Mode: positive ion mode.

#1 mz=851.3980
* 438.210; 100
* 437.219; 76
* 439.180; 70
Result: Ion formula probably C48H60NaO12+. A better scan would help confirm this. It comes off at 11.7 min.

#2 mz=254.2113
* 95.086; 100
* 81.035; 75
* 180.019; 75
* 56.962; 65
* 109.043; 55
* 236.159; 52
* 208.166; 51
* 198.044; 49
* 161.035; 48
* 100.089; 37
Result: Ion formula probably C15H28NO2+. It comes off at 11.8 min.

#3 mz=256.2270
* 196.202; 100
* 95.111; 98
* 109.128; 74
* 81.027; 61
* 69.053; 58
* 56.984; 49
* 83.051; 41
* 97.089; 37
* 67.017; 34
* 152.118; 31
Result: Ion formula probably C15H30NO2+. Some main peaks are unassigned, so the spectrum may be mixed. It comes off at 11.8 min.

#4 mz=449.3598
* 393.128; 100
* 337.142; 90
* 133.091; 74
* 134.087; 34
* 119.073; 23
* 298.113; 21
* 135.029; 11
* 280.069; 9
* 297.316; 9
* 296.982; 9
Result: Ion formula C26H50NaO4+; adduct and structure open. This ion alone may not settle the call. It comes off at 11.8 min.

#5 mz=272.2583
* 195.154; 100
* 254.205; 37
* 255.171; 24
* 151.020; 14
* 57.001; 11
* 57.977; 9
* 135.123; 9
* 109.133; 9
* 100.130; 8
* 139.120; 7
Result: Ion formula probably C16H34NO2+. Some main peaks are unassigned, so the spectrum may be mixed. It comes off at 11.7 min.

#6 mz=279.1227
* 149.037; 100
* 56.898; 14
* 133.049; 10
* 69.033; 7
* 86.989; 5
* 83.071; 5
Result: Ion formula C15H19O5+; adduct and structure open. A better scan would help confirm this. Some main peaks are unassigned, so the spectrum may be mixed. It comes off at 11.7 min.

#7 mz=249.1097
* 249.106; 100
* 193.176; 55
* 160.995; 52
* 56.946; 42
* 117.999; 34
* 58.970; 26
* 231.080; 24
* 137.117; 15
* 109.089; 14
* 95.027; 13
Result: Not annotated. It comes off at 11.7 min.

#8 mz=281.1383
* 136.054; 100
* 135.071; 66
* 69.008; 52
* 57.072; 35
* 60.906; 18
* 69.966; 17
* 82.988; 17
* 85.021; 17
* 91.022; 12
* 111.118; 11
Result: Ion formula C15H21O5+; adduct and structure open. A better scan would help confirm this. Some main peaks are unassigned, so the spectrum may be mixed. It comes off at 11.7 min.

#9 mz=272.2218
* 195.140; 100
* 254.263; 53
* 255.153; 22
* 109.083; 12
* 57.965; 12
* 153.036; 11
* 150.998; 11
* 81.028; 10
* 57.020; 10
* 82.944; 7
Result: Ion formula probably C15H30NO3+. Some main peaks are unassigned, so the spectrum may be mixed. It comes off at 11.8 min.

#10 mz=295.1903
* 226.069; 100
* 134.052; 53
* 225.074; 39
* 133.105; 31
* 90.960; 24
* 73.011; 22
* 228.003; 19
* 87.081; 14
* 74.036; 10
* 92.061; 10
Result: Ion formula probably C17H27O4+. A better scan would help confirm this. Some main peaks are unassigned, so the spectrum may be mixed. It comes off at 11.7 min.

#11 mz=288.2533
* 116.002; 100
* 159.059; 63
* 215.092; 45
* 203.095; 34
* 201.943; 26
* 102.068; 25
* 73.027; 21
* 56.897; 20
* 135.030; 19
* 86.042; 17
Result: Ion formula probably C16H34NO3+. It comes off at 11.7 min.

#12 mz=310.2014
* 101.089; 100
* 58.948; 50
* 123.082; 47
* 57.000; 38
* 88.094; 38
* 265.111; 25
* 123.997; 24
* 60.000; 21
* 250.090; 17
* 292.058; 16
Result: Ion formula probably C17H28NO4+. Some main peaks are unassigned, so the spectrum may be mixed. It comes off at 11.7 min.

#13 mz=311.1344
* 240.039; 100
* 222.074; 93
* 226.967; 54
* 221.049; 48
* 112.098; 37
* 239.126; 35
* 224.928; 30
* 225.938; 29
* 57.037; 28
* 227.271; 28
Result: Likely siloxane background ion. A better scan would help confirm this. Estimated probability 0.93. It comes off at 11.7 min.

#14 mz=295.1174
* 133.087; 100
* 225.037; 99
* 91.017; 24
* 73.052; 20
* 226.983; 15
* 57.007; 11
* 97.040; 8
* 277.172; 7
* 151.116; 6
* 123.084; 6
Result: Likely siloxane background ion. A better scan would help confirm this. Estimated probability 0.93. It comes off at 11.8 min.

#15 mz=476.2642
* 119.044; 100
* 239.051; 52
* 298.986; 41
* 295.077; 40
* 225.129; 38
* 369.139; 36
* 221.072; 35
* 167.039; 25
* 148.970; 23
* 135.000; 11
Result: Likely siloxane background ion. A better scan would help confirm this. Estimated probability 0.93. It comes off at 11.7 min.

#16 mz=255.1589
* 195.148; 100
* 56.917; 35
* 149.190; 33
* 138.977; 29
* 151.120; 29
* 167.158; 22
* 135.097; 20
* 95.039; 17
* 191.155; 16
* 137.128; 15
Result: Ion formula C14H23O4+; adduct and structure open. A better scan would help confirm this. Some main peaks are unassigned, so the spectrum may be mixed. It comes off at 11.8 min.

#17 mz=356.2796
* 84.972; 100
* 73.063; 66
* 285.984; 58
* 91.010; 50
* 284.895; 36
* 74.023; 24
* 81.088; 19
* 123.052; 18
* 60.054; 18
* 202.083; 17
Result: Ion formula probably C20H38NO4+. Some main peaks are unassigned, so the spectrum may be mixed. It comes off at 11.8 min.

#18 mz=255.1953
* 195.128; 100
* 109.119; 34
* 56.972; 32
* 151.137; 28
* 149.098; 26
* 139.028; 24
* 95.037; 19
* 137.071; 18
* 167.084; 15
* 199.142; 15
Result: Ion formula probably C15H27O3+. A better scan would help confirm this. Some main peaks are unassigned, so the spectrum may be mixed. It comes off at 11.8 min.

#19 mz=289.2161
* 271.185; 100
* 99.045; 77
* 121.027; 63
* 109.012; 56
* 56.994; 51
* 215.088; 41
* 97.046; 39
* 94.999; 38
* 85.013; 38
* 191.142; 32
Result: Ion formula probably C19H29O2+. It comes off at 11.8 min.

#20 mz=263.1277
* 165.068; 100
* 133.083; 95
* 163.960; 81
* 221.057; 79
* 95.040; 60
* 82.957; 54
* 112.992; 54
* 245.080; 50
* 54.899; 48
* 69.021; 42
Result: No annotation. It comes off at 11.8 min.

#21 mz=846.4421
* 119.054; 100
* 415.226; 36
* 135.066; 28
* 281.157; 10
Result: Ion formula probably C48H64NO12+. This ion alone may not settle the call. It comes off at 11.8 min.

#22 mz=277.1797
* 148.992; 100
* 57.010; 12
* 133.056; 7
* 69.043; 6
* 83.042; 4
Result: Ion formula probably C17H25O3+. This ion alone may not settle the call. Some main peaks are unassigned, so the spectrum may be mixed. It comes off at 11.8 min.

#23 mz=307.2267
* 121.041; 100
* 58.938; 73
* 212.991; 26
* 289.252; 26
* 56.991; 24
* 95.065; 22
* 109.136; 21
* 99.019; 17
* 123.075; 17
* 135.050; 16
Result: Unknown. It comes off at 11.8 min.

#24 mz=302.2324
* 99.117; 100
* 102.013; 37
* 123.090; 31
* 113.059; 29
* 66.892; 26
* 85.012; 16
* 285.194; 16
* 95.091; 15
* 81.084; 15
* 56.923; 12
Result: Ion formula probably C16H32NO4+. It comes off at 11.7 min.

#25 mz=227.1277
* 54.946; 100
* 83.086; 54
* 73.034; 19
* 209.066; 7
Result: Ion formula probably C12H19O4+. Some main peaks are unassigned, so the spectrum may be mixed. It comes off at 11.7 min.

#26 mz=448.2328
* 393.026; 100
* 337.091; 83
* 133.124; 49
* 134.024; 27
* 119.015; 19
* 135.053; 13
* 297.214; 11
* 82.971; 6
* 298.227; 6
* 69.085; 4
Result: Ion formula probably C24H34NO7+. A better scan would help confirm this. Some main peaks are unassigned, so the spectrum may be mixed. It comes off at 11.7 min.

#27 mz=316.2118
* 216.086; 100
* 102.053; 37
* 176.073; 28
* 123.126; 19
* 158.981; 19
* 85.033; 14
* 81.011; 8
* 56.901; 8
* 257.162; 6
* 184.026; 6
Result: Ion formula probably C16H30NO5+. It comes off at 11.8 min.

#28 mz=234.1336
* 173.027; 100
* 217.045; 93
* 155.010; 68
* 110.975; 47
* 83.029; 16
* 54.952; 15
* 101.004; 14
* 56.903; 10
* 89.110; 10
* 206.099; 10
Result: Ion formula probably C10H20NO5+. Some main peaks are unassigned, so the spectrum may be mixed. It comes off at 11.7 min.

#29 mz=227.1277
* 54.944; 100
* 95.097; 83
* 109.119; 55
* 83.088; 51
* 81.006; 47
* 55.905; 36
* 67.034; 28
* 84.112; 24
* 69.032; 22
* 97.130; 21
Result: Ion formula C12H19O4+; adduct and structure open. A better scan would help confirm this. Some main peaks are unassigned, so the spectrum may be mixed. It comes off at 11.8 min.

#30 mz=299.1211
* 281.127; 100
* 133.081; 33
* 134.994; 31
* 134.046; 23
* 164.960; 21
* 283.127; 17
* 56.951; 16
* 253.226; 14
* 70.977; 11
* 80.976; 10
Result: No annotation. It comes off at 11.7 min.

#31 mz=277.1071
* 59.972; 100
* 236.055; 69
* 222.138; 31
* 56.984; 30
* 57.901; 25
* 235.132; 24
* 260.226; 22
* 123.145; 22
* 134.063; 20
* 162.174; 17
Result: Ion formula probably C15H17O5+. Some main peaks are unassigned, so the spectrum may be mixed. It comes off at 11.7 min.

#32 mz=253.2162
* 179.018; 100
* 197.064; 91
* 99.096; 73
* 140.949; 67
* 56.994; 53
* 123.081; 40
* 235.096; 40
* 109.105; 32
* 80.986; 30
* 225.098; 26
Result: Not annotated. It comes off at 11.7 min.

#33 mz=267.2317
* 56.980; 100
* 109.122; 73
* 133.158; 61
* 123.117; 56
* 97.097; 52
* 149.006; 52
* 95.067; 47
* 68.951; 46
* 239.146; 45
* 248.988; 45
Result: Ion formula probably C17H31O2+. Some main peaks are unassigned, so the spectrum may be mixed. It comes off at 11.8 min.

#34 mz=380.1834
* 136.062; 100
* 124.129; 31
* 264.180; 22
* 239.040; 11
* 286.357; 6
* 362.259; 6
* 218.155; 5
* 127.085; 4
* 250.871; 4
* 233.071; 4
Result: Ion formula C21H27NNaO4+; adduct and structure open. This ion alone may not settle the call. Some main peaks are unassigned, so the spectrum may be mixed. It comes off at 11.8 min.

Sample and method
Species: Homo sapiens
Instrument: Orbitrap Eclipse
Method: MS/MS in quadrupole linear ion trap
Material: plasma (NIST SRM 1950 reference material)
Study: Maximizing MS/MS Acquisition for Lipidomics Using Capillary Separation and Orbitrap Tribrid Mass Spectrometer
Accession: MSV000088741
